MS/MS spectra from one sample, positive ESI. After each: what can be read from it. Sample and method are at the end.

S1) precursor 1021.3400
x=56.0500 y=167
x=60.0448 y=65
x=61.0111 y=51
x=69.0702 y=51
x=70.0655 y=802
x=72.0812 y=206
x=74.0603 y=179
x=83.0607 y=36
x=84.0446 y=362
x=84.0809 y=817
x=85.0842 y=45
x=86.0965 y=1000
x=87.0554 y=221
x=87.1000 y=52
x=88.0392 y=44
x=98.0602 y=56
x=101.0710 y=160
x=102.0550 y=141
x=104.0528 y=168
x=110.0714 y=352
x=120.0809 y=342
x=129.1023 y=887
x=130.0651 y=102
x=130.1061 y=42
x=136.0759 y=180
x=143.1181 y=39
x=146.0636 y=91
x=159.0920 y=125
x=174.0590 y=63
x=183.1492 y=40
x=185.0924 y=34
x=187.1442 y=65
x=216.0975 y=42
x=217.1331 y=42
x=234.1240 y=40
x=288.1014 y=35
Small ions: 159.0920 C10H11N2+, 136.0759 C8H10NO+, 130.0651 C9H8N+, 129.1023 C6H13N2O+, 120.0809 C8H10N+, 110.0714 C5H8N3+, 102.0550 C4H8NO2+, 101.0710 C4H9N2O+, 98.0602 C5H8NO+, 87.0554 C3H7N2O+, 86.0965 C5H12N+, 84.0809 C5H10N+, 84.0446 C4H6NO+, 74.0603 C3H8NO+, 72.0812 C4H10N+, 70.0655 C4H8N+, 69.0702 C5H9+, 60.0448 C2H6NO+, 56.0500 C3H6N+. Commonly read as 136.0759 (tyrosine immonium), 120.0809 (phenylalanine immonium), 110.0714 (histidine immonium), though other structures fit. No confident formula. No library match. RT = 268 s

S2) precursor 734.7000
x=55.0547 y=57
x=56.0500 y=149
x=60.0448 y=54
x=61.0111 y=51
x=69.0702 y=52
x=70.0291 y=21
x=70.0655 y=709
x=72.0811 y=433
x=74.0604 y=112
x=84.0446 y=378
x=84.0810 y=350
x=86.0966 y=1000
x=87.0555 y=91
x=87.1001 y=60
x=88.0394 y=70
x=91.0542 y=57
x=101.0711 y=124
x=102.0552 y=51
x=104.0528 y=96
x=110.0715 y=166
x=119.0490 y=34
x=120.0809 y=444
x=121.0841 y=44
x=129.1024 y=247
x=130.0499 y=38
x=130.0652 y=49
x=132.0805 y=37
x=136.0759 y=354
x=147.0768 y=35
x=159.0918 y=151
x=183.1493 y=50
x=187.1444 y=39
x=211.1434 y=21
Small ions: 159.0918 C10H11N2+, 136.0759 C8H10NO+, 129.1024 C6H13N2O+, 120.0809 C8H10N+, 110.0715 C5H8N3+, 102.0552 C4H8NO2+, 101.0711 C4H9N2O+, 91.0542 C7H7+, 88.0394 C3H6NO2+, 87.0555 C3H7N2O+, 86.0966 C5H12N+, 84.0810 C5H10N+, 84.0446 C4H6NO+, 74.0604 C3H8NO+, 72.0811 C4H10N+, 70.0655 C4H8N+, 69.0702 C5H9+, 60.0448 C2H6NO+, 56.0500 C3H6N+, 55.0547 C4H7+. Commonly read as 159.0918 (tryptophan immonium), 136.0759 (tyrosine immonium), 120.0809 (phenylalanine immonium), though other structures fit. Candidate ion formulas, none certain: C47H92NO4+ 0.37. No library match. RT = 288 s

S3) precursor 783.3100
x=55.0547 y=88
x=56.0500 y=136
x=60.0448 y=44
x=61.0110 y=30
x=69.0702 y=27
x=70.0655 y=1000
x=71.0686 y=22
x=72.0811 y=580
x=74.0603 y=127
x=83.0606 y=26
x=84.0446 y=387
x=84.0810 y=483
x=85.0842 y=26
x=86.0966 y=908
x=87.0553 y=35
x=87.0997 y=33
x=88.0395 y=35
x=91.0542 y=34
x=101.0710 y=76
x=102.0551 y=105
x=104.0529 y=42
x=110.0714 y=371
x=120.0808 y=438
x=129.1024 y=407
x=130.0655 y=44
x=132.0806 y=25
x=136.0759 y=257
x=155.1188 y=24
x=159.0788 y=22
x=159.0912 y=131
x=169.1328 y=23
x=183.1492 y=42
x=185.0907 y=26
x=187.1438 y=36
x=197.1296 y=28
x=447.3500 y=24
Small ions: 159.0912 C10H11N2+, 136.0759 C8H10NO+, 129.1024 C6H13N2O+, 120.0808 C8H10N+, 110.0714 C5H8N3+, 102.0551 C4H8NO2+, 101.0710 C4H9N2O+, 86.0966 C5H12N+, 84.0810 C5H10N+, 84.0446 C4H6NO+, 74.0603 C3H8NO+, 72.0811 C4H10N+, 70.0655 C4H8N+, 56.0500 C3H6N+, 55.0547 C4H7+. Commonly read as 136.0759 (tyrosine immonium), 120.0808 (phenylalanine immonium), 110.0714 (histidine immonium), though other structures fit. No confident formula. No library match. RT = 275 s

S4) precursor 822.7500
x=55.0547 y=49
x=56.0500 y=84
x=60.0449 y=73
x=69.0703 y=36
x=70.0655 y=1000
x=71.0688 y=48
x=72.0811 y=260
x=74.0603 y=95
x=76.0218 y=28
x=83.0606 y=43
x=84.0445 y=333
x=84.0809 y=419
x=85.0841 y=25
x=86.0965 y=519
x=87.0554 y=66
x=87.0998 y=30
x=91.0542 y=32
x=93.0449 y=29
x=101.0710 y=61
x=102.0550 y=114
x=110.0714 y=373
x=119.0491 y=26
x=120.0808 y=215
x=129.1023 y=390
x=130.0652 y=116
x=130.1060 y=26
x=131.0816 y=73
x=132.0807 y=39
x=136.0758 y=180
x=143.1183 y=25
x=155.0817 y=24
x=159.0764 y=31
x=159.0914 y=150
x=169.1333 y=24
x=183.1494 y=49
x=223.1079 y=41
Small ions: 159.0914 C10H11N2+, 136.0758 C8H10NO+, 131.0816 C5H11N2O2+, 130.0652 C9H8N+, 129.1023 C6H13N2O+, 120.0808 C8H10N+, 110.0714 C5H8N3+, 102.0550 C4H8NO2+, 101.0710 C4H9N2O+, 87.0554 C3H7N2O+, 86.0965 C5H12N+, 84.0809 C5H10N+, 84.0445 C4H6NO+, 74.0603 C3H8NO+, 72.0811 C4H10N+, 70.0655 C4H8N+, 60.0449 C2H6NO+, 56.0500 C3H6N+. Commonly read as 136.0758 (tyrosine immonium), 120.0808 (phenylalanine immonium), 110.0714 (histidine immonium), though other structures fit. No confident formula. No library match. RT = 270 s

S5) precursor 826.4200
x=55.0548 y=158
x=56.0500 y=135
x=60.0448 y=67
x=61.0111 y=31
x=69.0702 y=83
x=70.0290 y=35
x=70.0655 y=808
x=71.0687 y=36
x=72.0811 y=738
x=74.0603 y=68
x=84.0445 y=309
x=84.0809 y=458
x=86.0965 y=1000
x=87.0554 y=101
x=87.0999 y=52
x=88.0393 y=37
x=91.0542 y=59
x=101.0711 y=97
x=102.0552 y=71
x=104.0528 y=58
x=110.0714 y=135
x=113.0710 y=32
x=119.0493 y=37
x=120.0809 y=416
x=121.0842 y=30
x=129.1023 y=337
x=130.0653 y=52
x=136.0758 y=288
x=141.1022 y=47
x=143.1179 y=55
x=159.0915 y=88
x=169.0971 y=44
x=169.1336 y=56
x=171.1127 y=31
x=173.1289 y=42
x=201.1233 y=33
Small ions: 159.0915 C10H11N2+, 136.0758 C8H10NO+, 130.0653 C9H8N+, 129.1023 C6H13N2O+, 120.0809 C8H10N+, 110.0714 C5H8N3+, 102.0552 C4H8NO2+, 101.0711 C4H9N2O+, 91.0542 C7H7+, 87.0554 C3H7N2O+, 86.0965 C5H12N+, 84.0809 C5H10N+, 84.0445 C4H6NO+, 74.0603 C3H8NO+, 72.0811 C4H10N+, 70.0655 C4H8N+, 69.0702 C5H9+, 60.0448 C2H6NO+, 56.0500 C3H6N+, 55.0548 C4H7+. Commonly read as 136.0758 (tyrosine immonium), 120.0809 (phenylalanine immonium), 86.0965 (leucine or isoleucine immonium), though other structures fit. No confident formula. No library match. RT = 280 s

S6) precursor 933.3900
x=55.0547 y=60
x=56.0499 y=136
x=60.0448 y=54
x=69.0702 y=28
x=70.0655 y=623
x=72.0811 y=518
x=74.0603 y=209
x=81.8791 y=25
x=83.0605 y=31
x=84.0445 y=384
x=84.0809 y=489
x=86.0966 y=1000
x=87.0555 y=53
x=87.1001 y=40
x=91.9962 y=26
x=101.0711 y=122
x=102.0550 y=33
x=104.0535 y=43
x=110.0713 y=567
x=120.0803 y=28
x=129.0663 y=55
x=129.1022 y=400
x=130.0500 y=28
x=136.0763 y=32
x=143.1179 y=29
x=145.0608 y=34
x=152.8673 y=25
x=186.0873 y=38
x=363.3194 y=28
Small ions: 129.1022 C6H13N2O+, 129.0663 C5H9N2O2+, 110.0713 C5H8N3+, 101.0711 C4H9N2O+, 87.0555 C3H7N2O+, 86.0966 C5H12N+, 84.0809 C5H10N+, 84.0445 C4H6NO+, 74.0603 C3H8NO+, 72.0811 C4H10N+, 70.0655 C4H8N+, 60.0448 C2H6NO+, 56.0499 C3H6N+, 55.0547 C4H7+. Commonly read as 110.0713 (histidine immonium), 86.0966 (leucine or isoleucine immonium), 84.0809 (lysine or pipecolate immonium), though other structures fit. No confident formula. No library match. RT = 261 s

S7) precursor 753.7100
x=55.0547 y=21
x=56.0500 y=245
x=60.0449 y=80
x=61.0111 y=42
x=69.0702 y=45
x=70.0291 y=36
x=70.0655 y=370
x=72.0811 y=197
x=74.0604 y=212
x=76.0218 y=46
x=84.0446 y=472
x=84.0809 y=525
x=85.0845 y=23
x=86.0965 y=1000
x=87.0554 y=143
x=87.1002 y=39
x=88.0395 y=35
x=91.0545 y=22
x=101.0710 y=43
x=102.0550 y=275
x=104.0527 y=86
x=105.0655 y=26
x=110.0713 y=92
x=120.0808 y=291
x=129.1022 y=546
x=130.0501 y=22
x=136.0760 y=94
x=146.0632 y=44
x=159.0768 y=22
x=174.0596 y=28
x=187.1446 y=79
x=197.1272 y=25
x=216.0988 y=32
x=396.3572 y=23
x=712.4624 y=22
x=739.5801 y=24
Small ions: 136.0760 C8H10NO+, 129.1022 C6H13N2O+, 120.0808 C8H10N+, 110.0713 C5H8N3+, 102.0550 C4H8NO2+, 87.0554 C3H7N2O+, 86.0965 C5H12N+, 84.0809 C5H10N+, 84.0446 C4H6NO+, 74.0604 C3H8NO+, 72.0811 C4H10N+, 70.0655 C4H8N+, 60.0449 C2H6NO+, 56.0500 C3H6N+. Commonly read as 120.0808 (phenylalanine immonium), 86.0965 (leucine or isoleucine immonium), 84.0809 (lysine or pipecolate immonium), though other structures fit. Candidate ion formulas, none certain: C46H93N2O5+ 0.21. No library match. RT = 240 s

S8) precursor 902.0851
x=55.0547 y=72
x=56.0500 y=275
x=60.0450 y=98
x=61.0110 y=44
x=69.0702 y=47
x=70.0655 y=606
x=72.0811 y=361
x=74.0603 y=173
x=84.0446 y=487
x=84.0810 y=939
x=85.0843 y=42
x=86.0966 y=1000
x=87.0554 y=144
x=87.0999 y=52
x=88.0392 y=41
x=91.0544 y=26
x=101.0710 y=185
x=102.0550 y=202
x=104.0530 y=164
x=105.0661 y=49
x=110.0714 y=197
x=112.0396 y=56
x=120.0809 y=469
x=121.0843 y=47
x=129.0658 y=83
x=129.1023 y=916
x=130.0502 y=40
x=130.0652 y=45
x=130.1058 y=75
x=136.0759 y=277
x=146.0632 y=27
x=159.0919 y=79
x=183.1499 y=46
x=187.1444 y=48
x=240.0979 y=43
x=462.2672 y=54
Small ions: 159.0919 C10H11N2+, 136.0759 C8H10NO+, 129.1023 C6H13N2O+, 129.0658 C5H9N2O2+, 120.0809 C8H10N+, 112.0396 C5H6NO2+, 110.0714 C5H8N3+, 102.0550 C4H8NO2+, 101.0710 C4H9N2O+, 87.0554 C3H7N2O+, 86.0966 C5H12N+, 84.0810 C5H10N+, 84.0446 C4H6NO+, 74.0603 C3H8NO+, 72.0811 C4H10N+, 70.0655 C4H8N+, 60.0450 C2H6NO+, 56.0500 C3H6N+, 55.0547 C4H7+. Commonly read as 136.0759 (tyrosine immonium), 120.0809 (phenylalanine immonium), 110.0714 (histidine immonium), though other structures fit. No confident formula. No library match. RT = 252 s

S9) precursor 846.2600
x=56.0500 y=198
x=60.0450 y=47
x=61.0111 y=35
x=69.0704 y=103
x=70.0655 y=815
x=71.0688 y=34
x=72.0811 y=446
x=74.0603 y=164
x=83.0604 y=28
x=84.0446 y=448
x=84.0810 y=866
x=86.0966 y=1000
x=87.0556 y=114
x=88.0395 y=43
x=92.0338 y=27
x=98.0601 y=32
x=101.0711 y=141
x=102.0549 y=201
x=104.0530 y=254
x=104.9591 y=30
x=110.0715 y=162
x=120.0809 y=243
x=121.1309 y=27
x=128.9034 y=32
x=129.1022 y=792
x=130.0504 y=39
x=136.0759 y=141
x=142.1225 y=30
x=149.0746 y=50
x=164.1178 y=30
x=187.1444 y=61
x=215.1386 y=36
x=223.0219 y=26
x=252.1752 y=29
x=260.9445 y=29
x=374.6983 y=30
Small ions: 136.0759 C8H10NO+, 129.1022 C6H13N2O+, 120.0809 C8H10N+, 110.0715 C5H8N3+, 102.0549 C4H8NO2+, 101.0711 C4H9N2O+, 87.0556 C3H7N2O+, 86.0966 C5H12N+, 84.0810 C5H10N+, 84.0446 C4H6NO+, 74.0603 C3H8NO+, 72.0811 C4H10N+, 70.0655 C4H8N+, 69.0704 C5H9+, 56.0500 C3H6N+. Commonly read as 120.0809 (phenylalanine immonium), 110.0715 (histidine immonium), 86.0966 (leucine or isoleucine immonium), though other structures fit. No confident formula. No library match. RT = 260 s

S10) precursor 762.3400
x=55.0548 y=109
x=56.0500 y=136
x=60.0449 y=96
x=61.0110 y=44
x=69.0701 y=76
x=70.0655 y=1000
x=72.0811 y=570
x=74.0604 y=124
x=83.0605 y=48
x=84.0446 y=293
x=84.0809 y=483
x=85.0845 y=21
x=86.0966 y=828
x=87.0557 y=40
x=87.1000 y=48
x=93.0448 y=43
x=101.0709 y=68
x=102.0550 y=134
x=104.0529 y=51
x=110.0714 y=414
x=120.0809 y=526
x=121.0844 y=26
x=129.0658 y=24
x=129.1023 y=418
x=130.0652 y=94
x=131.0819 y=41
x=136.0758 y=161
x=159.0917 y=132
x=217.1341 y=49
Small ions: 159.0917 C10H11N2+, 136.0758 C8H10NO+, 130.0652 C9H8N+, 129.1023 C6H13N2O+, 120.0809 C8H10N+, 110.0714 C5H8N3+, 102.0550 C4H8NO2+, 101.0709 C4H9N2O+, 86.0966 C5H12N+, 84.0809 C5H10N+, 84.0446 C4H6NO+, 74.0604 C3H8NO+, 72.0811 C4H10N+, 70.0655 C4H8N+, 69.0701 C5H9+, 60.0449 C2H6NO+, 56.0500 C3H6N+, 55.0548 C4H7+. Commonly read as 136.0758 (tyrosine immonium), 120.0809 (phenylalanine immonium), 110.0714 (histidine immonium), though other structures fit. No confident formula. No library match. RT = 273 s

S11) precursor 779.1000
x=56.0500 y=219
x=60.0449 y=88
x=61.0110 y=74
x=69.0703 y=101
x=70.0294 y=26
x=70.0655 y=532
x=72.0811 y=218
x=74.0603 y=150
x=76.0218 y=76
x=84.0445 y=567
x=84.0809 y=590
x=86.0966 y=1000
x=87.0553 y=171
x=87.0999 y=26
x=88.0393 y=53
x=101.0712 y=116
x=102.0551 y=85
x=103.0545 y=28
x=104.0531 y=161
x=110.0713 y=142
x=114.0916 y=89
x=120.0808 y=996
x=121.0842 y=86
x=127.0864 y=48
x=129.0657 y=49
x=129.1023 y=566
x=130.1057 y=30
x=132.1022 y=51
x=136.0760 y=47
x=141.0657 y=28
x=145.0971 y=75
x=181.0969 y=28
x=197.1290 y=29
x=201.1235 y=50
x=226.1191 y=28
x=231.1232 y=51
Small ions: 145.0971 C6H13N2O2+, 132.1022 C6H14NO2+, 129.1023 C6H13N2O+, 120.0808 C8H10N+, 114.0916 C6H12NO+, 110.0713 C5H8N3+, 102.0551 C4H8NO2+, 101.0712 C4H9N2O+, 88.0393 C3H6NO2+, 87.0553 C3H7N2O+, 86.0966 C5H12N+, 84.0809 C5H10N+, 84.0445 C4H6NO+, 74.0603 C3H8NO+, 72.0811 C4H10N+, 70.0655 C4H8N+, 69.0703 C5H9+, 60.0449 C2H6NO+, 56.0500 C3H6N+. Commonly read as 120.0808 (phenylalanine immonium), 86.0966 (leucine or isoleucine immonium), 84.0809 (lysine or pipecolate immonium), though other structures fit. No confident formula. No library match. RT = 255 s

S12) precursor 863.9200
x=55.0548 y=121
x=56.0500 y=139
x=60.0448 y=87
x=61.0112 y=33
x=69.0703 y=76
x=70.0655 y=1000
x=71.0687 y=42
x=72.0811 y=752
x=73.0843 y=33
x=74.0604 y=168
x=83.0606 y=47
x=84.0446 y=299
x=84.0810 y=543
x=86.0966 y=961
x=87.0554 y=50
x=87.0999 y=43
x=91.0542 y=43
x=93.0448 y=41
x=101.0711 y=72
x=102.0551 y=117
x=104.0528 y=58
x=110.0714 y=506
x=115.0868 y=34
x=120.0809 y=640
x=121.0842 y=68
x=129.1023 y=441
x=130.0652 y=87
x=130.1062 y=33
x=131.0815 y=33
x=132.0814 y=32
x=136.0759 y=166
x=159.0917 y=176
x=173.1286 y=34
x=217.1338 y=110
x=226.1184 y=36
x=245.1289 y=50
Small ions: 159.0917 C10H11N2+, 136.0759 C8H10NO+, 130.0652 C9H8N+, 129.1023 C6H13N2O+, 120.0809 C8H10N+, 110.0714 C5H8N3+, 102.0551 C4H8NO2+, 101.0711 C4H9N2O+, 86.0966 C5H12N+, 84.0810 C5H10N+, 84.0446 C4H6NO+, 74.0604 C3H8NO+, 72.0811 C4H10N+, 70.0655 C4H8N+, 69.0703 C5H9+, 60.0448 C2H6NO+, 56.0500 C3H6N+, 55.0548 C4H7+. Commonly read as 159.0917 (tryptophan immonium), 136.0759 (tyrosine immonium), 120.0809 (phenylalanine immonium), though other structures fit. No confident formula. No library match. RT = 276 s

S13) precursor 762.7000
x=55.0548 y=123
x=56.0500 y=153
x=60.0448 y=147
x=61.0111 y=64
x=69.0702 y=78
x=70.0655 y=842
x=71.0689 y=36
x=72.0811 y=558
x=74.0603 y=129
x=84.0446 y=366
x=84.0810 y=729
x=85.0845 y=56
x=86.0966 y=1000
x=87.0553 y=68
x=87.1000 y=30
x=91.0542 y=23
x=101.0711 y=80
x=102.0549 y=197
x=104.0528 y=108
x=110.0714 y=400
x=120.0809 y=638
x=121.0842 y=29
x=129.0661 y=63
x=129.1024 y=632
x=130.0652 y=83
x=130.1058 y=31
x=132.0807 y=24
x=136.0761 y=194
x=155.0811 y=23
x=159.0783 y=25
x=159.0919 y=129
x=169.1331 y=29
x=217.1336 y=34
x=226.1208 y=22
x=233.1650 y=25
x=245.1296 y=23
Small ions: 159.0919 C10H11N2+, 136.0761 C8H10NO+, 130.0652 C9H8N+, 129.1024 C6H13N2O+, 129.0661 C5H9N2O2+, 120.0809 C8H10N+, 110.0714 C5H8N3+, 102.0549 C4H8NO2+, 101.0711 C4H9N2O+, 87.0553 C3H7N2O+, 86.0966 C5H12N+, 84.0810 C5H10N+, 84.0446 C4H6NO+, 74.0603 C3H8NO+, 72.0811 C4H10N+, 70.0655 C4H8N+, 69.0702 C5H9+, 60.0448 C2H6NO+, 56.0500 C3H6N+, 55.0548 C4H7+. Commonly read as 136.0761 (tyrosine immonium), 120.0809 (phenylalanine immonium), 110.0714 (histidine immonium), though other structures fit. No confident formula. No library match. RT = 275 s

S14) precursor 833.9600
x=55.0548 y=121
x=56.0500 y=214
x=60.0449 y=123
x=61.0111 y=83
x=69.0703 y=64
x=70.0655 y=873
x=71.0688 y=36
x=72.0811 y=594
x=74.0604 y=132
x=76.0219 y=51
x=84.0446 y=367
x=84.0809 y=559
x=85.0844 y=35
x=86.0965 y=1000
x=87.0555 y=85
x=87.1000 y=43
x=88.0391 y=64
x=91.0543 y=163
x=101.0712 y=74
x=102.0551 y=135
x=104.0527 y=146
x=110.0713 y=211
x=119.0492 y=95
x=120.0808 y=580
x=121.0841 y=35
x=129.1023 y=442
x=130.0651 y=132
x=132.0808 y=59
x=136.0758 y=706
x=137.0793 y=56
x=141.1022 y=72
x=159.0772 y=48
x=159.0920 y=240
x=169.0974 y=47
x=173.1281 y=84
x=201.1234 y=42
Small ions: 159.0920 C10H11N2+, 136.0758 C8H10NO+, 132.0808 C9H10N+, 130.0651 C9H8N+, 129.1023 C6H13N2O+, 120.0808 C8H10N+, 110.0713 C5H8N3+, 102.0551 C4H8NO2+, 101.0712 C4H9N2O+, 91.0543 C7H7+, 88.0391 C3H6NO2+, 87.0555 C3H7N2O+, 86.0965 C5H12N+, 84.0809 C5H10N+, 84.0446 C4H6NO+, 74.0604 C3H8NO+, 72.0811 C4H10N+, 70.0655 C4H8N+, 69.0703 C5H9+, 60.0449 C2H6NO+, 56.0500 C3H6N+, 55.0548 C4H7+. Commonly read as 159.0920 (tryptophan immonium), 136.0758 (tyrosine immonium), 120.0808 (phenylalanine immonium), though other structures fit. No confident formula. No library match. RT = 288 s

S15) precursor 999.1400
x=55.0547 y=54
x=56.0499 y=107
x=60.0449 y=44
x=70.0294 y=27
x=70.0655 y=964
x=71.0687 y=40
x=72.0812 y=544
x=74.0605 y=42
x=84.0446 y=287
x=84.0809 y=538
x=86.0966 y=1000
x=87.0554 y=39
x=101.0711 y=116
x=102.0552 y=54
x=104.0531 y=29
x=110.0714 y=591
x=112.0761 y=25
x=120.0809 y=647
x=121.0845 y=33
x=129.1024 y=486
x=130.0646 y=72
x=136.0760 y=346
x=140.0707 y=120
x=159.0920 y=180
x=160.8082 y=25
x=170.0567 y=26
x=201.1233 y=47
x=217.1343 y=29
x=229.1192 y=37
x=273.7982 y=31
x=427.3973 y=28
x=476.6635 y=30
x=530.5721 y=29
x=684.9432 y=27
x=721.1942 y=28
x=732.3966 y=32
Small ions: 159.0920 C10H11N2+, 140.0707 C7H10NO2+, 136.0760 C8H10NO+, 130.0646 C9H8N+, 129.1024 C6H13N2O+, 120.0809 C8H10N+, 110.0714 C5H8N3+, 102.0552 C4H8NO2+, 101.0711 C4H9N2O+, 86.0966 C5H12N+, 84.0809 C5H10N+, 84.0446 C4H6NO+, 72.0812 C4H10N+, 70.0655 C4H8N+, 56.0499 C3H6N+, 55.0547 C4H7+. Commonly read as 159.0920 (tryptophan immonium), 136.0760 (tyrosine immonium), 120.0809 (phenylalanine immonium), though other structures fit. No confident formula. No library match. RT = 287 s

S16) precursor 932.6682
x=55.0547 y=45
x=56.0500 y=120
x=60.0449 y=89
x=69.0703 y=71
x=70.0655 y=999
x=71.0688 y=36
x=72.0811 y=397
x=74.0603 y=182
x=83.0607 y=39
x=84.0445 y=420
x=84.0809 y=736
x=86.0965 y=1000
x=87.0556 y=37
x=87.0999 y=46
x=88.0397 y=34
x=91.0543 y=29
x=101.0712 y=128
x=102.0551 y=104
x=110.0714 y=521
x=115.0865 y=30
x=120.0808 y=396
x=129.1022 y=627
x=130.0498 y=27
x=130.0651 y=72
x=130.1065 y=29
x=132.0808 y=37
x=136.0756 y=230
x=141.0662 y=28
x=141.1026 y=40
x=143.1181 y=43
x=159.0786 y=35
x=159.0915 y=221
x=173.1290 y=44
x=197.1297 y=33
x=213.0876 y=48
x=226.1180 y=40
Small ions: 159.0915 C10H11N2+, 130.0651 C9H8N+, 129.1022 C6H13N2O+, 120.0808 C8H10N+, 110.0714 C5H8N3+, 102.0551 C4H8NO2+, 101.0712 C4H9N2O+, 86.0965 C5H12N+, 84.0809 C5H10N+, 84.0445 C4H6NO+, 74.0603 C3H8NO+, 72.0811 C4H10N+, 70.0655 C4H8N+, 69.0703 C5H9+, 60.0449 C2H6NO+, 56.0500 C3H6N+. Commonly read as 159.0915 (tryptophan immonium), 120.0808 (phenylalanine immonium), 110.0714 (histidine immonium), though other structures fit. No confident formula. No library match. RT = 269 s

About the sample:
Sample origin: Mus musculus
Mass spectrometer: Q Exactive
Extract: methanol-water (1:1)
Method: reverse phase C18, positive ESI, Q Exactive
Material: liver
Data set: ABX 3D Mouse Plates 1-16
Tags: 3DMouse
